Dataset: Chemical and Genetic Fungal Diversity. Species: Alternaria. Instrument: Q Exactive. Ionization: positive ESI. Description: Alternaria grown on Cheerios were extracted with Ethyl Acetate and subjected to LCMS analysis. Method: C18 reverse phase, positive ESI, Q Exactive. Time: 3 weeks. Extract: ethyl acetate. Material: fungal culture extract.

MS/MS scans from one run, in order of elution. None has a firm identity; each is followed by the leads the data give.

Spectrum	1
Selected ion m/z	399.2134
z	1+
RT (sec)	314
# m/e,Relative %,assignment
67.0542,2,C5H7+
81.0698,4,C6H9+
86.0599,15,
87.0440,2,C4H7O2+
93.0698,2,C7H9+
95.0854,4,C7H11+
104.0704,6,
107.0853,2,C8H11+
109.1011,3,C8H13+
119.0853,2,C9H11+
121.1010,2,
133.1010,2,C10H13+
135.1166,2,C10H15+
147.1166,2,C11H15+
173.1318,2,C13H17+
220.1693,3,
279.2319,2,C18H31O2+
322.2010,3,
359.1817,3,C19H28NaO5+ (C3H4 lost)
365.2313,2,
382.2957,2,
399.2136,100,C22H32NaO5+ precursor
Interpretation: Ion C22H32NaO5+, likely [M+Na]+ of C22H32O5; structure open. A better scan would help confirm this.

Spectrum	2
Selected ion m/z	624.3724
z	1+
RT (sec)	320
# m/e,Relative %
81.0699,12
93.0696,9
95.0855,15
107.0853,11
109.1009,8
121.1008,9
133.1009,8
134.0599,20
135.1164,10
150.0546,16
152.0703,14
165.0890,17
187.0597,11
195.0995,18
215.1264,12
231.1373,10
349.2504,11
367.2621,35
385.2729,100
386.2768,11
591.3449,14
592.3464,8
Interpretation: Small ions: 152.0703 C8H10NO2+, 135.1164 C10H15+, 133.1009 C10H13+, 109.1009 C8H13+, 107.0853 C8H11+, 95.0855 C7H11+, 93.0696 C7H9+, 81.0699 C6H9+. No formula scored well. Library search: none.

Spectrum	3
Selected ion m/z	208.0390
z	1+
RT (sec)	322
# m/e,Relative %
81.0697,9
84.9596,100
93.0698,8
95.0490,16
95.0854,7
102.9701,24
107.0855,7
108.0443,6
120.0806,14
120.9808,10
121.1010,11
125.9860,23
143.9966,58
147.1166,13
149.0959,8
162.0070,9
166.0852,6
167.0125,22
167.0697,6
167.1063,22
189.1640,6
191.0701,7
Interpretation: Reads as calcium adduct ion (CaC7H10N3O2+). A better scan would help confirm this.

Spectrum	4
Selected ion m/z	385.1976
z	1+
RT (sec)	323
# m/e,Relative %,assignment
110.0962,1,
163.0362,17,C7H8NaO3+
164.0398,1,
168.1019,1,
209.1646,2,
237.1597,1,
245.1507,46,C14H22NaO2+
246.1541,4,
267.1701,1,
295.1645,1,
385.1976,100,C21H30NaO5+ precursor
Interpretation: Ion C21H30NaO5+, likely [M+Na]+ of C21H30O5; structure open.
Chance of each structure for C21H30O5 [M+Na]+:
Talarolutin A, CC1CC(=O)C2=C(O1)OC1(C)CCC3C(C)(C)C(O)CC(=O)C3(C)C1C2 (6%)
CC1CC(=O)C2=C(O1)OC1(C)CCC3(O)C(C)(C)CCC(=O)C3(C)C1C2 (4%)
other (90%)

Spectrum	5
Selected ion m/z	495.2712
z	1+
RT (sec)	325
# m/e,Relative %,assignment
120.0443,2,
132.0442,8,
135.0802,20,C9H11O+
148.0751,2,
150.0547,11,
158.0597,5,
173.0958,14,C12H13O+
176.0702,4,
189.0907,2,C12H13O2+
194.0809,2,
209.1169,29,C12H17O3+
310.1433,4,
328.1541,1,
345.1667,1,C18H26NaO5+
346.1694,2,
347.1815,3,C18H28NaO5+
369.2028,2,C21H30NaO4+
387.2133,6,C21H32NaO5+
463.2444,3,C27H36NaO5+ (CH4O lost)
477.2609,3,C28H38NaO5+ (H2O lost)
478.2101,2,
495.2711,100,C28H40NaO6+ precursor
Interpretation: Ion C28H40NaO6+, likely [M+Na]+ of C28H40O6; structure open. A better scan would help confirm this.

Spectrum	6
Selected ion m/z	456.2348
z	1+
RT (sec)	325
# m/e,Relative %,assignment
71.0855,5,C5H11+
81.0697,7,C6H9+
93.0698,5,C7H9+
95.0854,7,C7H11+
107.0855,5,C8H11+
121.1009,4,
123.1166,6,C9H15+
132.0443,13,C8H6NO+
142.0473,8,
150.0547,32,C8H8NO2+
268.0955,6,C16H14NO3+
273.0753,9,C15H13O5+
286.1072,17,C16H16NO4+
304.1171,12,C16H18NO5+
311.1981,6,
322.1790,6,C21H24NO2+
402.2055,20,C26H28NO3+ (3 H2O lost)
420.2158,42,C26H30NO4+ (2 H2O lost)
421.2192,9,
438.2261,58,C26H32NO5+ (H2O lost)
439.2261,10,
456.2352,100,C26H34NO6+ precursor
Interpretation: Tentative composition C26H34NO6+.

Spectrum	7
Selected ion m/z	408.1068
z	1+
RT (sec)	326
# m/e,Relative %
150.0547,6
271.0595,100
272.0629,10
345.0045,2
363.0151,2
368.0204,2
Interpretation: Ranked ion formulas (unconfirmed): C20H20F2NO4S+, score 0.28. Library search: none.

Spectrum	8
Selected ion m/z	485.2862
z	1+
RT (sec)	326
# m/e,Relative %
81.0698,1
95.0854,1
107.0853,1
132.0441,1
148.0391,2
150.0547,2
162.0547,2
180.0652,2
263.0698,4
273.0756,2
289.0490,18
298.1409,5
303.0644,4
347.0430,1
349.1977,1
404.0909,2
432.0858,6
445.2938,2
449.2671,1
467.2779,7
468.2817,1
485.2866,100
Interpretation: Ion C27H42NaO6+, likely [M+Na]+ of C27H42O6; structure open.

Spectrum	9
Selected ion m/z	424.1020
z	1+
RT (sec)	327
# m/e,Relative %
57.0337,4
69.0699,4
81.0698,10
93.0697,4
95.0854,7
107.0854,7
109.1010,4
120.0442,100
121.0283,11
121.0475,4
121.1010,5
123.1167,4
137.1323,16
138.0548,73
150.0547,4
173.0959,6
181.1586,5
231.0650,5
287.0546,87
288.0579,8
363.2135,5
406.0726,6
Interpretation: Ranked ion formulas (unconfirmed): C22H18NO8+, score 0.77; C14H22N3O10S+, score 0.13. Under C22H18NO8+: peaks explained: 287.0546 C15H11O6+, 231.0650 C13H11O4+, 173.0959 C12H13O+, 150.0547 C8H8NO2+, 121.0283 C7H5O2+, 107.0854 C8H11+, 93.0697 C7H9+, 81.0698 C6H9+, 57.0337 C3H5O+. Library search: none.

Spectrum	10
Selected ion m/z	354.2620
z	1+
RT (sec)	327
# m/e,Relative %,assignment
62.0602,19,C2H8NO+
67.0543,17,C5H7+
79.0541,10,C6H7+
81.0698,26,C6H9+
93.0698,17,C7H9+
95.0854,32,C7H11+
107.0854,13,C8H11+
109.1011,15,C8H13+
119.0854,12,C9H11+
121.1010,17,
133.1010,14,C10H13+
135.1165,11,C10H15+
147.1165,12,C11H15+
273.0754,100,
274.0786,18,
277.2159,16,C18H29O2+ (C2H7NO2 lost)
295.2263,14,C18H31O3+ (C2H5NO lost)
301.0539,21,
309.2056,12,C18H29O4+ (C2H7N lost)
313.0637,10,
336.2530,45,C20H34NO3+ (H2O lost)
347.0430,53,
Interpretation: Tentative composition C20H36NO4+. A better scan would help confirm this.

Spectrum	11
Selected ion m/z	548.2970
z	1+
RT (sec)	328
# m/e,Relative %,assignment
67.0542,4,C5H7+
81.0697,11,C6H9+
83.0853,3,
93.0697,3,
95.0853,10,C7H11+
97.1009,3,
107.0854,3,
109.1009,7,C8H13+
119.0852,4,
121.1010,5,
123.1166,8,C9H15+
135.0436,3,
135.1167,5,C10H15+
137.1324,3,
142.0261,100,C2H9NO4P+
149.1322,5,C11H17+
153.0542,6,C8H9O3+
163.1481,2,
245.2256,4,
263.2364,5,C18H31O+
351.1828,4,
371.2573,2,
Interpretation: [M+H]+ of C26H46NO9P; best candidate, uncertain: AKML D, CC1CCCC=CCCCCCCCCC(O)C(O)C2OC2C(OP(=O)(O)OCCN)CC=CC(=O)O1.
Chance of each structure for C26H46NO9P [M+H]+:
AKML D, CC1CCCC=CCCCCCCCCC(O)C(O)C2OC2C(OP(=O)(O)OCCN)CC=CC(=O)O1 (67%)
other (33%)

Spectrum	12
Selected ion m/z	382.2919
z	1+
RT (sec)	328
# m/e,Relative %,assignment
67.0544,1,C5H7+
74.0963,4,C4H12N+
81.0698,2,C6H9+
93.0697,1,C7H9+
95.0855,2,C7H11+
105.0699,1,C8H9+
107.0853,1,C8H11+
109.1010,1,C8H13+
119.0854,1,C9H11+
121.1011,1,
123.1165,1,C9H15+
133.1009,1,C10H13+
135.1166,1,C10H15+
145.1009,1,C11H13+
147.1162,1,C11H15+
159.1166,1,C12H15+
163.0363,1,
183.0834,1,
229.1564,1,
243.1356,3,
319.2259,1,
382.2924,100,C20H41NNaO4+ precursor
Interpretation: Tentatively the lipid Cer 20:0;O3 (C20H41NO4, [M+Na]+). Another ion of the same compound would help confirm this.

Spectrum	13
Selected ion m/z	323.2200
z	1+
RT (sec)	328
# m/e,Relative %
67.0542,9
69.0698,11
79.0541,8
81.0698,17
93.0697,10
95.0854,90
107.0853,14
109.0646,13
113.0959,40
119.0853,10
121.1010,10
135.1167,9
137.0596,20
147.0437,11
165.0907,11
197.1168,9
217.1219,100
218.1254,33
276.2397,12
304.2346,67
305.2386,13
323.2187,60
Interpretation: Small ions: 137.0596 C8H9O2+, 135.1167 C10H15+, 119.0853 C9H11+, 113.0959 C7H13O+, 109.0646 C7H9O+, 107.0853 C8H11+, 95.0854 C7H11+, 93.0697 C7H9+, 81.0698 C6H9+, 79.0541 C6H7+, 69.0698 C5H9+, 67.0542 C5H7+. No formula scored well. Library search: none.

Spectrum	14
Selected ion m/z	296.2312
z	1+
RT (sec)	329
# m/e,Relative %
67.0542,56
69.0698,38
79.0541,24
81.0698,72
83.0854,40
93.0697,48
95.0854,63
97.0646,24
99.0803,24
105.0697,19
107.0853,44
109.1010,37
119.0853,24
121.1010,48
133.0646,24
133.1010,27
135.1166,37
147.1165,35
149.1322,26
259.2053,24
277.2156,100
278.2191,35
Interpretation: Small ions: 149.1322 C11H17+, 147.1165 C11H15+, 135.1166 C10H15+, 133.1010 C10H13+, 119.0853 C9H11+, 109.1010 C8H13+, 107.0853 C8H11+, 105.0697 C8H9+, 99.0803 C6H11O+, 97.0646 C6H9O+, 95.0854 C7H11+, 93.0697 C7H9+, 83.0854 C6H11+, 81.0698 C6H9+, 79.0541 C6H7+, 69.0698 C5H9+, 67.0542 C5H7+. No formula scored well. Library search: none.

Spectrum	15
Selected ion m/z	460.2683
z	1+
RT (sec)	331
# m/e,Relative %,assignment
69.0335,4,C4H5O+
71.0855,24,C5H11+
81.0698,9,C6H9+
95.0854,6,C7H11+
99.0803,4,
107.0854,7,C8H11+
119.0854,100,C9H11+
120.0887,5,
129.0544,4,
132.0442,11,C8H6NO+
135.0802,28,C9H11O+
145.1011,3,
150.0547,28,C8H8NO2+
225.1273,4,
281.1357,4,
407.2554,3,
415.2104,5,C24H31O6+ (C2H7N lost)
423.2917,5,
441.3055,4,
442.2519,3,
443.2758,4,
460.2667,11,C26H38NO6+ precursor
Interpretation: The ion is C26H38NO6+. A better scan would help confirm this.

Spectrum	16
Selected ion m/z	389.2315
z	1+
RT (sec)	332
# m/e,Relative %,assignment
67.0542,13,C5H7+
81.0698,13,C6H9+
95.0490,15,C6H7O+
95.0853,13,C7H11+
105.0697,11,C8H9+
107.0853,15,C8H11+
109.1010,100,C8H13+
119.0853,18,C9H11+
123.0438,13,C7H7O2+
133.1009,13,C10H13+
141.0544,16,C7H9O3+
145.1009,16,C11H13+
147.1165,24,C11H15+
159.1165,9,C12H15+
187.1480,13,C14H19+
189.1634,17,C14H21+
247.1322,15,C15H19O3+
273.1479,10,C17H21O3+
311.1994,21,C21H27O2+ (C2H6O3 lost)
329.2101,62,C21H29O3+ (C2H4O2 lost)
330.2130,9,
389.2302,11,C23H33O5+ precursor
Interpretation: Ion C23H33O5+, likely [M+H]+ of C23H32O5; structure open. Class: Prenol lipids.
Chance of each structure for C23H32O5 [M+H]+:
Tricycloalternarene b, CC(=O)OCC(C)=CCCC(C)C1=CCC2(C)OC3=C(CC12)C(=O)C(O)CC3 (11%)
CC(=O)OC(C)(C)C=CCC(C)C1=CCC2(C)OC3=C(CC12)C(=O)C(O)CC3 (in silico) (4%)
CC(=O)OCC(C)=CCCC(C)C1=CCC2(C)OC3=C(CC12)C(=O)CCC3O (in silico) (4%)
other (81%)

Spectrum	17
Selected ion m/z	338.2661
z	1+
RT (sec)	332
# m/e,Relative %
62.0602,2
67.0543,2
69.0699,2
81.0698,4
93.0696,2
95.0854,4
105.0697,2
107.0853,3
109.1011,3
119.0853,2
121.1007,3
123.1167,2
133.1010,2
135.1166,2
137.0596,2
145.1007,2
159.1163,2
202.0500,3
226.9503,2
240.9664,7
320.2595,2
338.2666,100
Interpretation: Small ions: 137.0596 C8H9O2+, 135.1166 C10H15+, 133.1010 C10H13+, 123.1167 C9H15+, 119.0853 C9H11+, 109.1011 C8H13+, 107.0853 C8H11+, 105.0697 C8H9+, 95.0854 C7H11+, 93.0696 C7H9+, 81.0698 C6H9+, 69.0699 C5H9+, 67.0543 C5H7+, 62.0602 C2H8NO+. No formula scored well. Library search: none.

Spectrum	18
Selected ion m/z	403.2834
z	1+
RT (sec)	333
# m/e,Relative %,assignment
67.0543,24,C5H7+
81.0698,78,C6H9+
93.0698,57,C7H9+
95.0854,100,C7H11+
105.0698,35,C8H9+
107.0854,69,C8H11+
109.1010,60,C8H13+
119.0854,47,C9H11+
121.1010,76,
123.1166,27,C9H15+
133.1010,42,C10H13+
135.1167,50,C10H15+
145.1009,28,C11H13+
147.1166,45,C11H15+
149.1323,37,C11H17+
159.1166,38,C12H15+
161.1322,30,C12H17+
173.1322,24,C13H17+
201.1635,25,C15H21+
367.2624,51,C25H35O2+ (2 H2O lost)
385.2737,55,C25H37O3+ (H2O lost)
403.2842,39,C25H39O4+ precursor
Interpretation: [M+H]+ of C25H38O4; best candidate, uncertain: terpestacin, CC1=CCC2(C)C(=O)C(O)=C(C(C)CO)C2CC=C(C)C(O)CCC(C)=CCC1.
Chance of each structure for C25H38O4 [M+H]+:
terpestacin, CC1=CCC2(C)C(=O)C(O)=C(C(C)CO)C2CC=C(C)C(O)CCC(C)=CCC1 (51%)
other (49%)

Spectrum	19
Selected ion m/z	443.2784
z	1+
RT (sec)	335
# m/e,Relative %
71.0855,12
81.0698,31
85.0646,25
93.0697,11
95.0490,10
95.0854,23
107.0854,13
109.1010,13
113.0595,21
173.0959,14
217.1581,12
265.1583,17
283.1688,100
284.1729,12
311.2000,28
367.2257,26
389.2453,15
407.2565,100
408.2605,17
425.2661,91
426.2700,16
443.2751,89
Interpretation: Precursor loses 2 H2O to 407.2565. Small ions: 113.0595 C6H9O2+, 109.1010 C8H13+, 107.0854 C8H11+, 95.0854 C7H11+, 95.0490 C6H7O+, 93.0697 C7H9+, 85.0646 C5H9O+, 81.0698 C6H9+, 71.0855 C5H11+. No formula scored well. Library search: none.

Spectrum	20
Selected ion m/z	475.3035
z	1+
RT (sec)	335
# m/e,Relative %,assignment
55.0545,20,C4H7+
59.0493,29,C3H7O+
69.0698,20,C5H9+
71.0855,30,C5H11+
81.0698,39,C6H9+
83.0854,65,C6H11+
95.0854,20,C7H11+
109.0647,19,C7H9O+
123.1166,46,C9H15+
127.0752,51,C7H11O2+
132.0442,17,
150.0547,44,
161.0961,14,C11H13O+
189.0909,26,C12H13O2+
191.1064,34,C12H15O2+
215.1428,13,C15H19O+
241.1218,53,C16H17O2+
285.2206,21,C20H29O+
313.2155,100,C21H29O2+
314.2188,14,
331.2260,46,C21H31O3+
439.2849,15,C28H39O4+ (2 H2O lost)
Interpretation: Ion C28H43O6+, likely [M+H]+ of C28H42O6; structure open.

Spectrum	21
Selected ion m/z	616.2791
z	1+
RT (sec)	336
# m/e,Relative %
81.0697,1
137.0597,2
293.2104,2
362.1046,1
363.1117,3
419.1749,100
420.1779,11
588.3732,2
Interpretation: Ranked ion formulas (unconfirmed): C25H46NO16+, score 0.45. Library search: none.

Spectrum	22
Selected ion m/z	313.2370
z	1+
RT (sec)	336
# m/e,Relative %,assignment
67.0543,31,C5H7+
69.0699,22,C5H9+
71.0855,21,C5H11+
81.0698,73,C6H9+
83.0854,27,C6H11+
93.0698,30,C7H9+
95.0854,48,C7H11+
99.0803,34,C6H11O+
107.0854,31,C8H11+
109.1010,31,C8H13+
121.1010,26,
123.1166,31,C9H15+
135.1166,26,C10H15+
137.0595,29,C8H9O2+
138.0630,24,
147.1165,21,C11H15+
149.1322,23,C11H17+
254.2472,24,
273.0754,100,
276.2035,26,
277.2160,53,C18H29O2+ (2 H2O lost)
295.2285,28,
Interpretation: The ion is C18H33O4+.
